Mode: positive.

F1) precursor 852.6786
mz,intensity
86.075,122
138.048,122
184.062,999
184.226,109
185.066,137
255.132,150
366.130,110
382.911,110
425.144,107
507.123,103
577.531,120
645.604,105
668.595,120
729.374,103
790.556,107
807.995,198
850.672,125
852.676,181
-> Best ion formula, uncertain: C50H95NO7P+. A better scan would help confirm this. It comes off at 521 s.

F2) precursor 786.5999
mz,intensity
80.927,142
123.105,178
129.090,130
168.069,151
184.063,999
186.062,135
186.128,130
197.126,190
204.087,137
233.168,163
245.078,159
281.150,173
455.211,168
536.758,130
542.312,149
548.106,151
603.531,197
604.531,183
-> Best ion formula, uncertain: C44H85NO8P+. Some main peaks are unassigned, so the spectrum may be mixed. It comes off at 396 s.

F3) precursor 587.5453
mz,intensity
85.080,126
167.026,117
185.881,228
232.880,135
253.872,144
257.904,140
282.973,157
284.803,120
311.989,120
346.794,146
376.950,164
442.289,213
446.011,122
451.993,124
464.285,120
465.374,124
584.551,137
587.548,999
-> Best ion formula, uncertain: C36H72N2NaO2+. Another ion of the same compound would help confirm this. Some main peaks are unassigned, so the spectrum may be mixed. It comes off at 618 s.

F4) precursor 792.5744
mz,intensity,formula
79.884,86,
98.088,82,
104.092,142,
135.109,125,
184.062,999,
249.250,86,
266.246,77,C17H32NO+
330.053,89,
339.282,99,
341.294,158,
390.136,79,
416.255,78,C21H39NO5P+
603.531,176,C39H71O4+
604.524,90,
605.546,689,
606.551,325,
607.556,135,
733.514,94,
-> Likely formula C42H79O10P ([M+NH4]+, ion C42H83NO10P+). Class: Glycerophospholipids. It comes off at 488 s.

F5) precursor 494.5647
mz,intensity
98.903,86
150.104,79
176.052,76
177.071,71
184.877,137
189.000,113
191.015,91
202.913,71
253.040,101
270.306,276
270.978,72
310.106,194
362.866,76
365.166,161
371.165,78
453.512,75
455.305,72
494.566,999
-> Best ion formula, uncertain: C34H72N+. A better scan would help confirm this. It comes off at 619 s.

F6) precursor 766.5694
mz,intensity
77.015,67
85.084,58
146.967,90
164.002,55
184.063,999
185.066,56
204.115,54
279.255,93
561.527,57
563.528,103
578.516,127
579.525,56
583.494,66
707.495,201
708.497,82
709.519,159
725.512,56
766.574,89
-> Best ion formula, uncertain: C44H81NO7P+. A better scan would help confirm this. Some main peaks are unassigned, so the spectrum may be mixed. It comes off at 542 s.

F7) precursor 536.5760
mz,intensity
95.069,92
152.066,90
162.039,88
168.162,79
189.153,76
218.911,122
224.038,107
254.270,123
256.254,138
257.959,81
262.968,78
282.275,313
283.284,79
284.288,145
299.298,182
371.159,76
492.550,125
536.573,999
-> Best ion formula, uncertain: C36H74NO+. A better scan would help confirm this. Some main peaks are unassigned, so the spectrum may be mixed. It comes off at 742 s.

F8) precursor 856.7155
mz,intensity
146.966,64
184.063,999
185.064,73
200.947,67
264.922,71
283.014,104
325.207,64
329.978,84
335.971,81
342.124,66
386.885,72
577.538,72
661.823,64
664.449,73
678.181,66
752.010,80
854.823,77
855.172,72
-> Best ion formula, uncertain: C50H99NO7P+. A better scan would help confirm this. Some main peaks are unassigned, so the spectrum may be mixed. It comes off at 517 s.

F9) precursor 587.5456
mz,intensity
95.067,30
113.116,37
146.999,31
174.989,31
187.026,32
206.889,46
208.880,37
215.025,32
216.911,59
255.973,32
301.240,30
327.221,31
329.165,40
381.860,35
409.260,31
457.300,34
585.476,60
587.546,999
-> Best ion formula, uncertain: C36H72N2NaO2+. Another ion of the same compound would help confirm this. It comes off at 632 s.

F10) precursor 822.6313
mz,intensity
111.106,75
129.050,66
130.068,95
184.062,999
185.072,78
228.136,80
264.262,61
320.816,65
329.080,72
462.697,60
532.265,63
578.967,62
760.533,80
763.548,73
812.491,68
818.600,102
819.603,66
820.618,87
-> Best ion formula, uncertain: C48H89NO7P+. A better scan would help confirm this. Some main peaks are unassigned, so the spectrum may be mixed. It comes off at 578 s.

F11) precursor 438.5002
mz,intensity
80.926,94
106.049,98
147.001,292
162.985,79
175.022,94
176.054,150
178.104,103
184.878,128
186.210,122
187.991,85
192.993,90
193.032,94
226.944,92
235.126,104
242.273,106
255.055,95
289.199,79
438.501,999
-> Best ion formula, uncertain: C30H64N+. A better scan would help confirm this. It comes off at 690 s.

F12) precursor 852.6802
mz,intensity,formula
101.042,101,
109.086,69,
132.968,70,C3H2O4P+
146.978,84,
184.061,999,
287.961,69,
322.855,75,
391.410,89,
422.868,76,
470.901,66,
551.299,75,
571.789,71,
581.274,228,
599.496,69,
740.539,106,
792.573,107,
807.998,99,
850.677,100,
-> Likely the lipid PC O-42:4 (C50H94NO7P, [M+H]+). A better scan would help confirm this. It comes off at 527 s.

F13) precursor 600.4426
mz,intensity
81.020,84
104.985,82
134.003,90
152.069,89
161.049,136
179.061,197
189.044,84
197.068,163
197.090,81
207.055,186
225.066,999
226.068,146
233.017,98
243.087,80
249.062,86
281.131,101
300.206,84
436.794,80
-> Best ion formula, uncertain: C33H62NO8+. A better scan would help confirm this. Some main peaks are unassigned, so the spectrum may be mixed. It comes off at 612 s.

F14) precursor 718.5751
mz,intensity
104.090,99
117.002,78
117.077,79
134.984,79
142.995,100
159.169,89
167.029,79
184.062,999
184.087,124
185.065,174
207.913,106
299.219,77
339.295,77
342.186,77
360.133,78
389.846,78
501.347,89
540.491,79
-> Best ion formula, uncertain: C40H81NO7P+. A better scan would help confirm this. It comes off at 558 s.

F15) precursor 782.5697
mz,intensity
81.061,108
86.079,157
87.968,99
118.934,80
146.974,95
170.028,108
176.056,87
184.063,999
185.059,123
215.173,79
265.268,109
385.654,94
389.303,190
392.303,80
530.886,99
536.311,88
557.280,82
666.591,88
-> Best ion formula, uncertain: C44H81NO8P+. Some main peaks are unassigned, so the spectrum may be mixed. It comes off at 470 s.

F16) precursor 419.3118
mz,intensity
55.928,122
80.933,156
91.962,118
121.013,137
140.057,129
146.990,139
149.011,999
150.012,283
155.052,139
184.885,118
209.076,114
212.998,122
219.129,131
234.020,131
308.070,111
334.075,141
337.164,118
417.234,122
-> Best ion formula, uncertain: C26H43O4+. A better scan would help confirm this. Some main peaks are unassigned, so the spectrum may be mixed. It comes off at 608 s.

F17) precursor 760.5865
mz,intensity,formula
134.947,77,C2O5P+
143.061,77,
150.965,86,
157.917,73,
169.127,73,
184.062,999,
233.169,74,
314.156,91,
339.031,77,
413.251,70,
447.224,70,
463.203,83,
503.321,75,
520.270,78,
547.320,125,
675.330,101,
739.718,74,
760.579,120,C42H83NO8P+ (precursor)
-> A weak lead: PC 34:1, C42H82NO8P, [M+H]+. A better scan would help confirm this. It comes off at 421 s.

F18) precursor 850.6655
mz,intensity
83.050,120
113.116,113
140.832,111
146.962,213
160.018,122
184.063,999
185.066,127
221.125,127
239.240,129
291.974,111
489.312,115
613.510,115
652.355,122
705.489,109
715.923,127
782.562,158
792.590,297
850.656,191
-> Best ion formula, uncertain: C50H93NO7P+. A better scan would help confirm this. Some main peaks are unassigned, so the spectrum may be mixed. It comes off at 556 s.

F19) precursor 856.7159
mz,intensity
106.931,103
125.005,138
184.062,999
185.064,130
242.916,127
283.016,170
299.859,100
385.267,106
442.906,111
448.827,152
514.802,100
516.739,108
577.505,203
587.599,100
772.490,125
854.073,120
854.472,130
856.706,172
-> Best ion formula, uncertain: C50H99NO7P+. This spectrum alone may not be enough to confirm it. It comes off at 797 s.

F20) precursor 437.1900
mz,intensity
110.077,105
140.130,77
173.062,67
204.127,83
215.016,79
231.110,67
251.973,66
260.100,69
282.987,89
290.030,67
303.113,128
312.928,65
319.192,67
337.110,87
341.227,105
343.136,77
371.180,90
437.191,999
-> Best ion formula, uncertain: C24H30NaO6+. A better scan would help confirm this. It comes off at 361 s.

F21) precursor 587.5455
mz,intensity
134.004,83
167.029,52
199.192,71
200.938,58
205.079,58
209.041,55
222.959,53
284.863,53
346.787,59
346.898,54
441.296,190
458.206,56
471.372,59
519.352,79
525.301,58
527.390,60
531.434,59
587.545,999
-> Best ion formula, uncertain: C36H72N2NaO2+. Another ion of the same compound would help confirm this. It comes off at 622 s.

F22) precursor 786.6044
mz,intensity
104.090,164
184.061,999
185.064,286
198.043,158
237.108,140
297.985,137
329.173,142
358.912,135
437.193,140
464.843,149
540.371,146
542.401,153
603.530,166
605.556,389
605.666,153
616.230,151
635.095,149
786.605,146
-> Best ion formula, uncertain: C44H85NO8P+. A better scan would help confirm this. It comes off at 395 s.

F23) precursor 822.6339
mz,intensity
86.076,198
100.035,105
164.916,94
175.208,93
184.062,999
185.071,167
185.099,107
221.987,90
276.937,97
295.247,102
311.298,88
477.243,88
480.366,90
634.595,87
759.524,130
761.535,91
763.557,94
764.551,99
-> Best ion formula, uncertain: C48H89NO7P+. A better scan would help confirm this. It comes off at 581 s.

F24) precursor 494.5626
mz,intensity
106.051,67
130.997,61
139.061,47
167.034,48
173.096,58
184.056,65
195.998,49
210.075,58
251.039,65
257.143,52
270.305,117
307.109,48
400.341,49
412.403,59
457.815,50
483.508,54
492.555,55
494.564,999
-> Best ion formula, uncertain: C34H72N+. A better scan would help confirm this. It comes off at 542 s.

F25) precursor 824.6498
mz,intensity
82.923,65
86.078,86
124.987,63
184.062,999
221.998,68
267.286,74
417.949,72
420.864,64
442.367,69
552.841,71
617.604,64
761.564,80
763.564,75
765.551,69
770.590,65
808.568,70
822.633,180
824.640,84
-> Best ion formula, uncertain: C48H91NO7P+. A better scan would help confirm this. Some main peaks are unassigned, so the spectrum may be mixed. It comes off at 560 s.

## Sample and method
Species: Homo sapiens
Mass spectrometer: maXis
Preparation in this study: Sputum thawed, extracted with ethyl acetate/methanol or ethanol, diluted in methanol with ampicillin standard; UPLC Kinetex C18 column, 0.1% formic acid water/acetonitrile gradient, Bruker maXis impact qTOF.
This injection: material: sputum; method: C18 reversed-phase, positive ESI, maXis qTOF
Project: Cross Sectional CF Sputum Samples
Accession: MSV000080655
